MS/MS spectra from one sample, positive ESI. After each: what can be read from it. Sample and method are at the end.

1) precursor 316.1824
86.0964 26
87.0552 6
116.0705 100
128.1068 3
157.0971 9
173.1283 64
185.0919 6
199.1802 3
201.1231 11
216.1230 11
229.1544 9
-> Small ions: 116.0705 C5H10NO2+, 87.0552 C3H7N2O+, 86.0964 C5H12N+. Commonly read as 86.0964 (leucine or isoleucine immonium), though other structures fit. No confident formula. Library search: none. RT = 101 s

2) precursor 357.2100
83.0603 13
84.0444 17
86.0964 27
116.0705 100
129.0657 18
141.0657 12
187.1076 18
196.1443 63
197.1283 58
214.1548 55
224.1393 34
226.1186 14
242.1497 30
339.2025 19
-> Ion C16H29N4O5+, likely [M+H]+ of C16H28N4O5; structure open. (p = 0.73). RT = 102 s.
Fragment ions: 83.0603 C4H7N2+; 84.0444 C4H6NO+; 86.0964 C5H12N+; 116.0705 C5H10NO2+; 129.0657 C5H9N2O2+; 141.0657 C6H9N2O2+; 187.1076 C8H15N2O3+; 196.1443 C10H18N3O+; 197.1283 C10H17N2O2+; 214.1548 C10H20N3O2+; 224.1393 C11H18N3O2+; 226.1186 C10H16N3O3+; 242.1497 C11H20N3O3+; 339.2025 C16H27N4O4+

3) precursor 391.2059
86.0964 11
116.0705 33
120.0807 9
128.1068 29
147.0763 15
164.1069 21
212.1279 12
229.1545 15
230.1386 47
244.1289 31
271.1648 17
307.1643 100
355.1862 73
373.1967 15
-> Ion C17H31N2O8+, likely [M+H]+ of C17H30N2O8; structure open. A better scan would help confirm this. (p = 0.77). RT = 102 s.
Ranked candidates for C17H30N2O8 [M+H]+: CC(C)CC(NCC(=O)C(O)C(O)C(O)CO)C(=O)N1CCCC1C(=O)O (in silico) 0.11; something else 0.89
Fragment ions: 86.0964 C5H12N+; 116.0705 C5H10NO2+; 120.0807 C8H10N+; 128.1068 C7H14NO+; 147.0763 C5H11N2O3+; 164.1069 C10H14NO+; 212.1279 C11H18NO3+; 229.1545 C11H21N2O3+; 230.1386 C11H20NO4+; 271.1648 C13H23N2O4+; 307.1643 C16H23N2O4+; 355.1862 C17H27N2O6+; 373.1967 C17H29N2O7+

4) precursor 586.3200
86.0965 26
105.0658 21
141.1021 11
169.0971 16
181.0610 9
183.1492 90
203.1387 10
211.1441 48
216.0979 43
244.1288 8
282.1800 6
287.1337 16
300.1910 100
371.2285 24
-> Ion C25H44N7O9+, likely [M+H]+ of C25H43N7O9; structure open. (p = 0.77). RT = 102 s.
Fragment ions: 86.0965 C5H12N+; 105.0658 C3H9N2O2+; 141.1021 C7H13N2O+; 169.0971 C8H13N2O2+; 181.0610 C8H9N2O3+; 183.1492 C10H19N2O+; 203.1387 C9H19N2O3+; 211.1441 C11H19N2O2+; 216.0979 C8H14N3O4+; 244.1288 C10H18N3O4+; 300.1910 C14H26N3O4+

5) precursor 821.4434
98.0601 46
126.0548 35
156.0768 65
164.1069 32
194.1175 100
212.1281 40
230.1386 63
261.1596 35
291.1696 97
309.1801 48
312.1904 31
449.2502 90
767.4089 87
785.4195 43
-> Small ions: 98.0601 C5H8NO+. No confident formula. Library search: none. RT = 103 s

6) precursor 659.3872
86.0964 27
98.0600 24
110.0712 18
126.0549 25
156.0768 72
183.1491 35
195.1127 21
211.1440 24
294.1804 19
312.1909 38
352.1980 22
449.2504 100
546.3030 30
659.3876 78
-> Ion C32H51N8O7+, likely [M+H]+ of C32H50N8O7; structure open. (p = 0.85). RT = 104 s.
Ranked candidates for C32H50N8O7 [M+H]+: CC(C)CC(N)C(=O)N1CCCC1C(=O)N1CCCC1C(=O)N1CCCC1C(=O)NC(C(=O)NC(Cc1cnc[nH]1)C(=O)O)C(C)C (in silico) 0.08; CCC(C)C(N)C(=O)N1CCCC1C(=O)N1CCCC1C(=O)N1CCCC1C(=O)NC(C(=O)NC(Cc1cnc[nH]1)C(=O)O)C(C)C (in silico) 0.04; something else 0.88
Fragment ions: 86.0964 C5H12N+; 98.0600 C5H8NO+; 110.0712 C5H8N3+; 126.0549 C6H8NO2+; 156.0768 C6H10N3O2+; 183.1491 C10H19N2O+; 195.1127 C10H15N2O2+; 211.1440 C11H19N2O2+; 294.1804 C15H24N3O3+; 312.1909 C15H26N3O4+; 352.1980 C16H26N5O4+; 449.2504 C21H33N6O5+; 546.3030 C26H40N7O6+; 659.3876 precursor

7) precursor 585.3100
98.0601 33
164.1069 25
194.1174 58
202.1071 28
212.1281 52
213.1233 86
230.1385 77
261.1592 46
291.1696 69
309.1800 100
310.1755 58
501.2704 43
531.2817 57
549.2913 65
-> Ion C27H45N4O10+, likely [M+H]+ of C27H44N4O10; structure open. (p = 0.88). RT = 109 s.
Ranked candidates for C27H44N4O10 [M+H]+: CC(C)CC(NCC(=O)C(O)C(O)C(O)CO)C(=O)N1CCCC1C(=O)N1CCCC1C(=O)N1CCCC1C(=O)O (in silico) 0.11; CCC(C)C(NCC(=O)C(O)C(O)C(O)CO)C(=O)N1CCCC1C(=O)N1CCCC1C(=O)N1CCCC1C(=O)O (in silico) 0.03; something else 0.86
Fragment ions: 98.0601 C5H8NO+; 164.1069 C10H14NO+; 194.1174 C11H16NO2+; 202.1071 C9H16NO4+; 212.1281 C11H18NO3+; 213.1233 C10H17N2O3+; 230.1385 C11H20NO4+; 261.1592 C15H21N2O2+; 291.1696 C16H23N2O3+; 309.1800 C16H25N2O4+; 310.1755 C15H24N3O4+; 531.2817 C27H39N4O7+; 549.2913 C27H41N4O8+

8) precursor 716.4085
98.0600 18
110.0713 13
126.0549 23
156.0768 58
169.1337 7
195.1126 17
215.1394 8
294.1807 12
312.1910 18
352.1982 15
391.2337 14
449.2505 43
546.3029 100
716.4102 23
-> Small ions: 169.1337 C9H17N2O+. No confident formula. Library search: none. RT = 109 s

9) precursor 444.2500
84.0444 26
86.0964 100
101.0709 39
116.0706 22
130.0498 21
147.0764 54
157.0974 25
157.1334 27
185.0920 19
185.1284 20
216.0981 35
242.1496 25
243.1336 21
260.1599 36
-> Small ions: 157.0974 C7H13N2O2+, 147.0764 C5H11N2O3+, 130.0498 C5H8NO3+, 116.0706 C5H10NO2+, 101.0709 C4H9N2O+, 86.0964 C5H12N+, 84.0444 C4H6NO+. Commonly read as 86.0964 (leucine or isoleucine immonium), 84.0444 (glutamate or glutamine fragment), though other structures fit. Formula candidates: C24H34N3O5+ (score 0.17, explains 96%). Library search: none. RT = 110 s

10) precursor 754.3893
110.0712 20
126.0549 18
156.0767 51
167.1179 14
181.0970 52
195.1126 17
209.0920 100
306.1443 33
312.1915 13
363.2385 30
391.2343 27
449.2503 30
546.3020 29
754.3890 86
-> Ion C36H52N9O9+, likely [M+H]+ of C36H51N9O9; structure open. (p = 0.76). RT = 110 s.
Ranked candidates for C36H51N9O9 [M+H]+: CC(C)C(NC(=O)C1CCCN1C(=O)C1CCCN1C(=O)C1CCCN1C(=O)C1CCCN1C(=O)C1CCC(=O)N1)C(=O)NC(Cc1cnc[nH]1)C(=O)O (in silico) 0.22; something else 0.78
Fragment ions: 110.0712 C5H8N3+; 126.0549 C6H8NO2+; 156.0767 C6H10N3O2+; 167.1179 C9H15N2O+; 181.0970 C9H13N2O2+; 195.1126 C10H15N2O2+; 209.0920 C10H13N2O3+; 306.1443 C15H20N3O4+; 754.3890 precursor

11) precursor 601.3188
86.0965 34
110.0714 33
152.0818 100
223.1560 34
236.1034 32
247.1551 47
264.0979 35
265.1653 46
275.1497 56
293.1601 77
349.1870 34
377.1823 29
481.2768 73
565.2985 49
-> Best ion formula, uncertain: C26H45N6O10+. (p = 0.56). RT = 111 s.
Fragment ions: 86.0965 C5H12N+; 110.0714 C5H8N3+; 152.0818 C7H10N3O+; 223.1560 C11H19N4O+; 236.1034 C11H14N3O3+; 264.0979 C12H14N3O4+; 565.2985 C26H41N6O8+

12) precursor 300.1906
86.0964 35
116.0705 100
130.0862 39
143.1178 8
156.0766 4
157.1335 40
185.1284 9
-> Ion C14H26N3O4+, likely [M+H]+ of C14H25N3O4; structure open. A better scan would help confirm this. (p = 0.82). RT = 111 s.
Ranked candidates for C14H25N3O4 [M+H]+: Ala-Ile-Pro, CCC(C)C(NC(=O)C(C)N)C(=O)N1CCCC1C(=O)O 0.09; Ala-Leu-Pro, CC(C)CC(NC(=O)C(C)N)C(=O)N1CCCC1C(=O)O 0.08; something else 0.83
Fragment ions: 86.0964 C5H12N+; 116.0705 C5H10NO2+; 130.0862 C6H12NO2+; 143.1178 C7H15N2O+; 157.1335 C8H17N2O+; 185.1284 C9H17N2O2+

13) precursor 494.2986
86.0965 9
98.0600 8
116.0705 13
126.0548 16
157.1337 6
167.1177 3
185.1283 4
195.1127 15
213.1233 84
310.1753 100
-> Small ions: 157.1337 C8H17N2O+, 116.0705 C5H10NO2+, 86.0965 C5H12N+. No confident formula. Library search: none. RT = 112 s

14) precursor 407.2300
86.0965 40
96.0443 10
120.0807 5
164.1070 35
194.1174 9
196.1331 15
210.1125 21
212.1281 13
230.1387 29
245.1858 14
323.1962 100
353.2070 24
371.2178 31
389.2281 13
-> Tentatively Phe-Leu-Gln, CC(C)CC(NC(=O)C(N)Cc1ccccc1)C(=O)NC(CCC(N)=O)C(=O)O or a related isomer (C20H30N4O5, [M+H]+). A better scan would help confirm this. (p = 0.51). RT = 113 s.
Fragment ions: 86.0965 C5H12N+; 96.0443 C5H6NO+; 120.0807 C8H10N+; 164.1070 C10H14NO+; 194.1174 C11H16NO2+; 196.1331 C11H18NO2+; 210.1125 C11H16NO3+; 212.1281 C11H18NO3+; 230.1387 C11H20NO4+; 245.1858 C12H25N2O3+; 323.1962 C17H27N2O4+; 353.2070 C18H29N2O5+

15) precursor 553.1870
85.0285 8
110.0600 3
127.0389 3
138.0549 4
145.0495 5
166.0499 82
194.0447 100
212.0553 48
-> Tentatively DIBOA dihexose, COc1ccc2c(c1)OC(OC1OC(CO)C(O)C(OC3OC(CO)C(O)C(O)C3O)C1O)C(=O)N2O or a related isomer (C21H29NO15, [M+NH4]+). Likely class: Benzoxazines. (p = 0.53). RT = 114 s.
Ranked candidates for C21H29NO15 [M+NH4]+: DIBOA dihexose, COc1ccc2c(c1)OC(OC1OC(CO)C(O)C(OC3OC(CO)C(O)C(O)C3O)C1O)C(=O)N2O 0.26; COc1ccc2c(c1)OC(OC1OC(CO)C(O)C(O)C1O)C(=O)N2OC1OC(CO)C(O)C(O)C1O 0.13; COc1ccc2c(c1)OC(OC1OC(COC3OC(CO)C(O)C(O)C3O)C(O)C(O)C1O)C(=O)N2O (in silico) 0.05; COc1ccc2c(c1)OC(OC1OC(CO)C(OC3OC(CO)C(O)C(O)C3O)C(O)C1O)C(=O)N2O (in silico) 0.03; DIMBOA + O-Hex-Hex, COc1ccc2c(c1)OC(OC1OC(CO)C(O)C(O)C1OC1OC(CO)C(O)C(O)C1O)C(=O)N2O (in silico) 0.03; something else 0.50
Fragment ions: 85.0285 C4H5O2+; 145.0495 C6H9O4+; 166.0499 C8H8NO3+; 194.0447 C9H8NO4+; 212.0553 C9H10NO5+

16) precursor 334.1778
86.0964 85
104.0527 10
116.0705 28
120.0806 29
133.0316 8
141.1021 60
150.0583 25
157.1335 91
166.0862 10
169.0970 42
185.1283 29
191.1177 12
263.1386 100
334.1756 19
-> Tentatively Ala-Pro-Phe, CC(N)C(=O)N1CCCC1C(=O)NC(Cc1ccccc1)C(=O)O or a related isomer (C17H23N3O4, [M+H]+). A better scan would help confirm this. (p = 0.66). RT = 117 s.
Ranked candidates for C17H23N3O4 [M+H]+: Ala-Pro-Phe, CC(N)C(=O)N1CCCC1C(=O)NC(Cc1ccccc1)C(=O)O 0.66; something else 0.34
Fragment ions: 86.0964 C5H12N+; 116.0705 C5H10NO2+; 120.0806 C8H10N+; 141.1021 C7H13N2O+; 157.1335 C8H17N2O+; 166.0862 C9H12NO2+; 169.0970 C8H13N2O2+; 185.1283 C9H17N2O2+; 191.1177 C11H15N2O+; 263.1386 C14H19N2O3+; 334.1756 precursor

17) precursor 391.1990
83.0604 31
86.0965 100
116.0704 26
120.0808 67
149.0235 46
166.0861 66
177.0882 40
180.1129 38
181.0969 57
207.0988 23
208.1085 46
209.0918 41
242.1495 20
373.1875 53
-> Tentatively Gln-Pro-Phe, NC(=O)CCC(N)C(=O)N1CCCC1C(=O)NC(Cc1ccccc1)C(=O)O or a related isomer (C19H26N4O5, [M+H]+). (p = 0.50). RT = 117 s.
Ranked candidates for C19H26N4O5 [M+H]+: Gln-Phe-Pro, NC(=O)CCC(N)C(=O)NC(Cc1ccccc1)C(=O)N1CCCC1C(=O)O 0.11; Gln-Pro-Phe, NC(=O)CCC(N)C(=O)N1CCCC1C(=O)NC(Cc1ccccc1)C(=O)O 0.06; something else 0.83
Fragment ions: 83.0604 C4H7N2+; 86.0965 C5H12N+; 116.0704 C5H10NO2+; 120.0808 C8H10N+; 149.0235 C8H5O3+; 166.0861 C9H12NO2+; 180.1129 C9H14N3O+; 181.0969 C9H13N2O2+; 208.1085 C10H14N3O2+; 209.0918 C10H13N2O3+; 242.1495 C11H20N3O3+; 373.1875 C19H25N4O4+

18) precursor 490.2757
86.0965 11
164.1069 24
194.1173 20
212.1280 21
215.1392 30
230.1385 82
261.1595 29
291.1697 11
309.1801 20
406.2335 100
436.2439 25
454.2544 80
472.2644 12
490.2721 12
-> Ion C22H40N3O9+, likely [M+H]+ of C22H39N3O9; structure open. Likely class: Carboxylic acids and derivatives. (p = 0.79). RT = 118 s.
Fragment ions: 86.0965 C5H12N+; 164.1069 C10H14NO+; 194.1173 C11H16NO2+; 212.1280 C11H18NO3+; 215.1392 C10H19N2O3+; 230.1385 C11H20NO4+; 261.1595 C15H21N2O2+; 309.1801 C16H25N2O4+; 406.2335 C21H32N3O5+; 436.2439 C22H34N3O6+; 454.2544 C22H36N3O7+; 472.2644 C22H38N3O8+; 490.2721 precursor

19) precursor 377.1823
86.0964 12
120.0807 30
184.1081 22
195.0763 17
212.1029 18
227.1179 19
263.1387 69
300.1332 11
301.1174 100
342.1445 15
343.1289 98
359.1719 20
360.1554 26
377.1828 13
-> Tentatively Asn-Pro-Phe, NC(=O)CC(N)C(=O)N1CCCC1C(=O)NC(Cc1ccccc1)C(=O)O or a related isomer (C18H24N4O5, [M+H]+). (p = 0.60). RT = 118 s.
Ranked candidates for C18H24N4O5 [M+H]+: Asn-Pro-Phe, NC(=O)CC(N)C(=O)N1CCCC1C(=O)NC(Cc1ccccc1)C(=O)O 0.60; something else 0.40
Fragment ions: 86.0964 C5H12N+; 120.0807 C8H10N+; 184.1081 C8H14N3O2+; 195.0763 C9H11N2O3+; 212.1029 C9H14N3O3+; 227.1179 C14H15N2O+; 263.1387 C14H19N2O3+; 300.1332 C16H18N3O3+; 301.1174 C16H17N2O4+; 342.1445 C18H20N3O4+; 359.1719 C18H23N4O4+; 360.1554 C18H22N3O5+; 377.1828 precursor

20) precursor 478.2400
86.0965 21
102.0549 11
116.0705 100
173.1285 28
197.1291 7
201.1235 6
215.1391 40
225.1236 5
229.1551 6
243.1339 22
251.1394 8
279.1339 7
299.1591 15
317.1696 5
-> Ion C20H36N3O10+, likely [M+H]+ of C20H35N3O10; structure open. (p = 0.85). RT = 120 s.
Fragment ions: 86.0965 C5H12N+; 102.0549 C4H8NO2+; 116.0705 C5H10NO2+; 173.1285 C8H17N2O2+; 197.1291 C10H17N2O2+; 201.1235 C9H17N2O3+; 215.1391 C10H19N2O3+; 225.1236 C11H17N2O3+; 229.1551 C11H21N2O3+; 243.1339 C11H19N2O4+; 251.1394 C13H19N2O3+; 299.1591 C14H23N2O5+; 317.1696 C14H25N2O6+

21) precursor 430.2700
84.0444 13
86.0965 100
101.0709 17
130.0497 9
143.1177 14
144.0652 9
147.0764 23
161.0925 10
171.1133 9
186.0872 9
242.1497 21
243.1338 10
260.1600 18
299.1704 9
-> Small ions: 147.0764 C5H11N2O3+, 144.0652 C6H10NO3+, 130.0497 C5H8NO3+, 101.0709 C4H9N2O+, 86.0965 C5H12N+, 84.0444 C4H6NO+. Commonly read as 86.0965 (leucine or isoleucine immonium), though other structures fit. Formula candidates: C24H36N3O4+ (score 0.38, explains 96%). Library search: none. RT = 121 s

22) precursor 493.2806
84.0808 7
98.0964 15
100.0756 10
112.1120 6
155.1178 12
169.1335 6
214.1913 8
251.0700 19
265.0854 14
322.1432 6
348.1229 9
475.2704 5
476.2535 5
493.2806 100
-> Tentatively O=C1C2c3cc(ccc3OC2c2ccc(O)cc2)C2CC(O)=NCCCN1CCCCNCCCN2 or a related isomer (C28H36N4O4, [M+H]+). (p = 0.50). RT = 121 s.
Ranked candidates for C28H36N4O4 [M+H]+: O=C1C2c3cc(ccc3OC2c2ccc(O)cc2)C2CC(O)=NCCCN1CCCCNCCCN2 0.28; O=C1CC2NCCCNCCCCN(CCCN1)C(=O)C=Cc1ccc(O)c(c1)Oc1ccc2cc1 0.17; O=C1CC2NCCCCNCCCN(CCCN1)C(=O)C1c3cc2ccc3OC1c1ccc(O)cc1 0.05; O=C1CC2NCCCNCCCCN(CCCN1)C(=O)C1c3c(cccc32)OC1c1ccc(O)cc1 0.04; something else 0.46
Fragment ions: 84.0808 C5H10N+; 98.0964 C6H12N+; 100.0756 C5H10NO+; 112.1120 C7H14N+; 155.1178 C8H15N2O+; 169.1335 C9H17N2O+; 214.1913 C11H24N3O+; 251.0700 C16H11O3+; 265.0854 C17H13O3+; 322.1432 C20H20NO3+; 348.1229 C21H18NO4+; 475.2704 C28H35N4O3+; 476.2535 C28H34N3O4+; 493.2806 precursor

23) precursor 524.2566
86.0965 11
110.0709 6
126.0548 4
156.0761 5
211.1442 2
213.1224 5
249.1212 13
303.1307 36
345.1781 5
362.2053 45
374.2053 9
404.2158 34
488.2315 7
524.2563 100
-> Best ion formula, uncertain: C23H39N3NaO9+. (p = 0.51). RT = 122 s.
Fragment ions: 86.0965 C5H12N+; 110.0709 C5H8N3+; 126.0548 C6H8NO2+; 156.0761 C6H10N3O2+; 211.1442 C11H19N2O2+; 213.1224 C10H17N2O3+; 249.1212 C11H18N2NaO3+; 303.1307 C14H20N2NaO4+; 345.1781 C17H26N2NaO4+; 362.2053 C17H29N3NaO4+; 524.2563 precursor

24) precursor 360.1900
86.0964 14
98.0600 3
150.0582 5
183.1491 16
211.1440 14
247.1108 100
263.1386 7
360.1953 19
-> Tentatively Pro-Phe-Pro, O=C(NC(Cc1ccccc1)C(=O)N1CCCC1C(=O)O)C1CCCN1 or a related isomer (C19H25N3O4, [M+H]+). A better scan would help confirm this. (p = 0.51). RT = 122 s.
Ranked candidates for C19H25N3O4 [M+H]+: Pro-Phe-Pro, O=C(NC(Cc1ccccc1)C(=O)N1CCCC1C(=O)O)C1CCCN1 0.36; something else 0.64
Fragment ions: 86.0964 C5H12N+; 183.1491 C10H19N2O+; 211.1440 C11H19N2O2+; 247.1108 C18H15O+; 263.1386 C14H19N2O3+; 360.1953 precursor

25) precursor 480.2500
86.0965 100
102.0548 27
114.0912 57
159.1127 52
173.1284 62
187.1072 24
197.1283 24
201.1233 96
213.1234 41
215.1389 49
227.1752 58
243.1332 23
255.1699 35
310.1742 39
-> Small ions: 102.0548 C4H8NO2+, 86.0965 C5H12N+. Commonly read as 86.0965 (leucine or isoleucine immonium), though other structures fit. No confident formula. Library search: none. RT = 123 s

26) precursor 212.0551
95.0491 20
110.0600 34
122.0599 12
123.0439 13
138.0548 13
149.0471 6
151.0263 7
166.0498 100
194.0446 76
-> [M+H]+ of C9H9NO5, probably DIMBOA, COc1ccc2c(c1)OC(O)C(=O)N2O. Likely class: Benzoxazines. (p = 0.80). RT = 123 s.
Ranked candidates for C9H9NO5 [M+H]+: DIMBOA, COc1ccc2c(c1)OC(O)C(=O)N2O 0.80; something else 0.20
Fragment ions: 95.0491 C6H7O+; 110.0600 C6H8NO+; 122.0599 C7H8NO+; 123.0439 C7H7O2+; 138.0548 C7H8NO2+; 166.0498 C8H8NO3+; 194.0446 C9H8NO4+

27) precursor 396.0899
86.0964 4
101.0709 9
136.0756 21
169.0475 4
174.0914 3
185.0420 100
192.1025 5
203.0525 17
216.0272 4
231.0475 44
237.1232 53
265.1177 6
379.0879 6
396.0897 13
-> Ion C15H19NNaO10+, likely [M+Na]+ of C15H19NO10; structure open. (p = 0.88). RT = 124 s.
Ranked candidates for C15H19NO10 [M+Na]+: DIMBOA + O-Hex, COc1ccc2c(c1)OC(OC1OC(CO)C(O)C(O)C1O)C(=O)N2O 0.30; COc1ccc2c(c1)OC(O)C(=O)N2OC1OC(CO)C(O)C(O)C1O 0.17; COc1ccc2c(c1)ON(O)C(=O)C2OC1OC(CO)C(O)C(O)C1O 0.06; O=C1C(OC2OC(CO)C(O)C(O)C2O)Oc2cc(CO)ccc2N1O 0.06; something else 0.41
Fragment ions: 136.0756 C8H10NO+; 185.0420 C6H10NaO5+; 192.1025 C11H14NO2+; 203.0525 C6H12NaO6+; 231.0475 C7H12NaO7+; 396.0897 precursor

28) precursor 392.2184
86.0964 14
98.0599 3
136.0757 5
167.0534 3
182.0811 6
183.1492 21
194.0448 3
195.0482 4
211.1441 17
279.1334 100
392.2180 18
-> Tentatively Ile-Pro-Tyr, CCC(C)C(N)C(=O)N1CCCC1C(=O)NC(Cc1ccc(O)cc1)C(=O)O or a related isomer (C20H29N3O5, [M+H]+). (p = 0.53). RT = 124 s.
Ranked candidates for C20H29N3O5 [M+H]+: Ile-Pro-Tyr, CCC(C)C(N)C(=O)N1CCCC1C(=O)NC(Cc1ccc(O)cc1)C(=O)O 0.19; Leu-Pro-Tyr, CC(C)CC(N)C(=O)N1CCCC1C(=O)NC(Cc1ccc(O)cc1)C(=O)O 0.18; something else 0.63
Fragment ions: 86.0964 C5H12N+; 136.0757 C8H10NO+; 182.0811 C9H12NO3+; 183.1492 C10H19N2O+; 211.1441 C11H19N2O2+; 279.1334 C14H19N2O4+; 392.2180 precursor

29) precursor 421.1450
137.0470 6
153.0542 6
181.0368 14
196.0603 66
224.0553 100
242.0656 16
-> Likely COc1ccc2c(c1OC)OC(OC1OC(CO)C(O)C(O)C1O)C(=O)N2O or a close isomer (C16H21NO11, [M+NH4]+). Likely class: Organooxygen compounds. (p = 0.72). RT = 124 s.
Ranked candidates for C16H21NO11 [M+NH4]+: COc1ccc2c(c1OC)OC(OC1OC(CO)C(O)C(O)C1O)C(=O)N2O 0.72; something else 0.28
Fragment ions: 153.0542 C8H9O3+; 181.0368 C8H7NO4+•; 196.0603 C9H10NO4+; 224.0553 C10H10NO5+; 242.0656 C10H12NO6+

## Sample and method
Source: Zea mays
Mass spectrometer: Q-Exactive
Preparation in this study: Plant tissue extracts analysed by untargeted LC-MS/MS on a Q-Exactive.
Sample metadata: time: time point T1; material: seed; treatment: uninoculated control
Data set: Corn Time Laps II
